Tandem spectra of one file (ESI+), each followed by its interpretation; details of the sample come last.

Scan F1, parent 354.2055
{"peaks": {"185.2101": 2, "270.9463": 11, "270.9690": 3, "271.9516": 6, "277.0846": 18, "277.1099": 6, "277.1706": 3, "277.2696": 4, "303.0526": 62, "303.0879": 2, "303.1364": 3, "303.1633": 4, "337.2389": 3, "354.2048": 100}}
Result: Tentative composition C22H28NO3+. Observed at 0.5 min.

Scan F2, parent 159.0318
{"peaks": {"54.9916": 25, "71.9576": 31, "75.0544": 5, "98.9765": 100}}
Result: Likely inorganic or metal-containing ion. Observed at 0.7 min.

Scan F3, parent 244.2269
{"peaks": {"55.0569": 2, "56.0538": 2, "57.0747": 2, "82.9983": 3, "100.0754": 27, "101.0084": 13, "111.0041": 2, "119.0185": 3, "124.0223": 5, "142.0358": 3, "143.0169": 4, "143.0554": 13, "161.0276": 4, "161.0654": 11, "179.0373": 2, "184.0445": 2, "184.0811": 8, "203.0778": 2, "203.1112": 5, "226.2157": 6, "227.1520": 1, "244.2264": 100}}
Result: C14H30NO2+; most likely C14H29NO2 as [M+H]+. No structure assigned. Observed at 0.7 min.

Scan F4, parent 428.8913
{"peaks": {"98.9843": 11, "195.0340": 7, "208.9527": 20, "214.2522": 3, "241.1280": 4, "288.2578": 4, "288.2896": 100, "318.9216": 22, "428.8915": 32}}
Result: Tentative composition C9H16Cl6O4P+. Some main peaks are unassigned, so the spectrum may be mixed. Observed at 0.8 min.

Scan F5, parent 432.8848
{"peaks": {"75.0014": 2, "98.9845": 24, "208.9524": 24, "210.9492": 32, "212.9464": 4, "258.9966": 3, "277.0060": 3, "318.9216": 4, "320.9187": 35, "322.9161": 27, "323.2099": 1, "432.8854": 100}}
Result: Likely inorganic or metal-containing ion. Observed at 0.8 min.

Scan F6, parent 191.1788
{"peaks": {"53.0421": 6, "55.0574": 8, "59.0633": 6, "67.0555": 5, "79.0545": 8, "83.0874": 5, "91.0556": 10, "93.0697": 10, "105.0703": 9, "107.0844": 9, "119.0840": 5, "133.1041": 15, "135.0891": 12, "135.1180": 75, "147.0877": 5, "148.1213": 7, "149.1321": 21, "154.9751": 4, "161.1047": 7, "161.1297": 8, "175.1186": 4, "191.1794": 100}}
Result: Ion formula C14H23+; adduct and structure open. Observed at 0.9 min.

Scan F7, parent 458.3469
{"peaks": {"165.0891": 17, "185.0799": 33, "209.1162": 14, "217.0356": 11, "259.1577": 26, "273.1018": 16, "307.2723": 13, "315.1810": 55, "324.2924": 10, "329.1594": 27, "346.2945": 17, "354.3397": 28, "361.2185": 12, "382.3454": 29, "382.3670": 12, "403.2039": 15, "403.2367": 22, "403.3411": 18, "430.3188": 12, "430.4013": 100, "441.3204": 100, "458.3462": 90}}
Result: Ion formula C25H48NO6+; adduct and structure open. This scan alone may not settle the call. Observed at 1.5 min.

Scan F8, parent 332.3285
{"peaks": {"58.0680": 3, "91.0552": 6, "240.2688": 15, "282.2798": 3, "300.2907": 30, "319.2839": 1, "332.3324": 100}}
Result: Tentative composition C23H42N+. Observed at 1.6 min.

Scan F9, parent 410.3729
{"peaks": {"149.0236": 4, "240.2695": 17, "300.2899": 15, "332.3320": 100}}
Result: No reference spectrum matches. Tentative formulas, best first: C24H48N3O2+ (75% of fragment height). Observed at 1.6 min.

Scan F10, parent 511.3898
{"peaks": {"104.1076": [15, "C5H14NO+"], "105.1109": 4, "184.0732": [100, "C5H15NO4P+"], "185.0758": 20, "327.2911": 4, "328.2925": 4, "492.3460": 8, "493.3488": 39, "509.7484": 5}}
Result: C25H56N2O6P+; most likely C25H52NO6P as [M+NH4]+. No structure assigned. Likely class: Glycerophospholipids. Observed at 2.0 min.

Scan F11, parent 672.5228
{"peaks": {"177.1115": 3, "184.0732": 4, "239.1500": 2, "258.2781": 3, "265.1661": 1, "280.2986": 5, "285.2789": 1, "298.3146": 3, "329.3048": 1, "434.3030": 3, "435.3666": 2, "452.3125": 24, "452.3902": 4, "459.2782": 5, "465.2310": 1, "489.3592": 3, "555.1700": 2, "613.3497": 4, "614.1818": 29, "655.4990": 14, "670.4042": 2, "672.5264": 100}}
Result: Tentative composition C34H74NO11+. This spectrum alone may not be enough to confirm it. Observed at 2.4 min.

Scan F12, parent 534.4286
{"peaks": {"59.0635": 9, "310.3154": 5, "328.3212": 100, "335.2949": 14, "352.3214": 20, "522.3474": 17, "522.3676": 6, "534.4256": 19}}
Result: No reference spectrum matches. Tentative formulas, best first: C36H56NO2+ (53% of fragment height). Under C36H56NO2+: main product ions: 352.3214 C22H42NO2+, 335.2949 C22H39O2+, 328.3212 C20H42NO2+. Observed at 2.4 min.

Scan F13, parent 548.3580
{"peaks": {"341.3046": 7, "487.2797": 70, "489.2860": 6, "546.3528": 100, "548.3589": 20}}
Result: A weak lead: LPC 18:0 or its isomer PC O-18:0, C26H54NO7P, [M+Na]+. The selected precursor is its M+2 isotope peak. Observed at 2.4 min.

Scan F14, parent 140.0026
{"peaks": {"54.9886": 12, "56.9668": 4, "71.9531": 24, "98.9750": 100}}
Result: Likely inorganic or metal-containing ion. Observed at 2.7 min.

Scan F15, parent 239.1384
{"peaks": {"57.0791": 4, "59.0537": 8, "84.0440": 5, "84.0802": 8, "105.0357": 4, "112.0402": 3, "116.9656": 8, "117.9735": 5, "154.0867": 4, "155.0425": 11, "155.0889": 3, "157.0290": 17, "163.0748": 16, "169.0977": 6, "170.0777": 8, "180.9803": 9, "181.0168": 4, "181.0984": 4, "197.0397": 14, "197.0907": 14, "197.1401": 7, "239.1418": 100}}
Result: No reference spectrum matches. No confident formula. Small ions: 154.0867 C8H12NO2+, 112.0402 C5H6NO2+, 84.0802 C5H10N+, 84.0440 C4H6NO+. Observed at 2.8 min.

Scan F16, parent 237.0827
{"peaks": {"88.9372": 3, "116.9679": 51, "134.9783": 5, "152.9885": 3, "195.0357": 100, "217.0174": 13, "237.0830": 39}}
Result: Probably not a sample metabolite as such: calcium adduct ion, CaC8H21O3S+. Observed at 3.0 min.

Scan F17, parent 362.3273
{"peaks": {"57.0728": 3, "71.0871": 3, "95.0860": 3, "253.2528": [28, "C17H33O+"], "271.2636": [7, "C17H35O2+ (C3H9NO2 lost)"], "327.2898": [100, "C20H39O3+ (H2O + NH3 lost)"], "345.3006": [51, "C20H41O4+ (NH3 lost)"], "362.3263": [6, "precursor"]}}
Result: Likely the lipid MG 17:0 (C20H40O4, [M+NH4]+). Observed at 3.2 min.

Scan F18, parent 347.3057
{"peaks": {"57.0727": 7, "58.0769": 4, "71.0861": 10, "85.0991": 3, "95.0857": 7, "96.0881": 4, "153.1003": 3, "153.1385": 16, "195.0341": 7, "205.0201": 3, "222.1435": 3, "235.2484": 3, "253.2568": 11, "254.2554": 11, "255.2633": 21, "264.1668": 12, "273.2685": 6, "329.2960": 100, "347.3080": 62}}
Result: Ion formula C20H41O4+; adduct and structure open. The selected precursor is its M+2 isotope peak. Observed at 3.2 min.

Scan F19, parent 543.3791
{"peaks": {"149.0745": [8, "C5H13N2OS+"], "294.2794": [6, "C19H36NO+"], "328.2247": 3, "336.2898": [21, "C21H38NO2+"], "413.3203": [100, "C23H45N2O2S+"], "427.3096": 3, "444.2597": 4, "444.2810": 4, "444.3821": [33, "C29H50NO2+ (H5NO3S lost)"], "525.3723": [47, "C29H53N2O4S+ (H2O lost)"], "543.3805": [24, "precursor"]}}
Result: Tentative composition C29H55N2O5S+. Observed at 3.4 min.
Chance of each structure for C29H54N2O5S [M+H]+: 0.15 CCCCCCCCC=CCCCCCCCC(=O)SCCNC(=O)CCNC(=O)C(O)C(C)(C)CO (in silico) | 0.85 something else

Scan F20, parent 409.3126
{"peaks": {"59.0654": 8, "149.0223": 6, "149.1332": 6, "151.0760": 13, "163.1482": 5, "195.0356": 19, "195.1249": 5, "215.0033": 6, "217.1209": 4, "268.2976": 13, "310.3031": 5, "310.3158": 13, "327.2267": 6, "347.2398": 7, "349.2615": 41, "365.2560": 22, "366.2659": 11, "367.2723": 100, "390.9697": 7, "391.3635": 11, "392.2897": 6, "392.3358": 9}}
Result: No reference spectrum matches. No confident formula. Small ions: 163.1482 C12H19+, 149.1332 C11H17+. Observed at 3.6 min.

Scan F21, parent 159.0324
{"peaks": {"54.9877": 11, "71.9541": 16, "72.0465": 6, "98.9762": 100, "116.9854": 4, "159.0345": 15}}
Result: Likely inorganic or metal-containing ion. Observed at 4.9 min.

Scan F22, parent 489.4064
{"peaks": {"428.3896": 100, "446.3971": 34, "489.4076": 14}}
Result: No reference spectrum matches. Tentative formulas, best first: C30H53N2O3+ (68% of fragment height). Observed at 5.0 min.

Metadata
Organism or sample type: Rattus norvegicus
Preparation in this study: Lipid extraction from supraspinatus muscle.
Material: supraspinatus muscle
Setting: right shoulder
Health: rotator cuff tear
Time: 10 days after surgery
Dataset: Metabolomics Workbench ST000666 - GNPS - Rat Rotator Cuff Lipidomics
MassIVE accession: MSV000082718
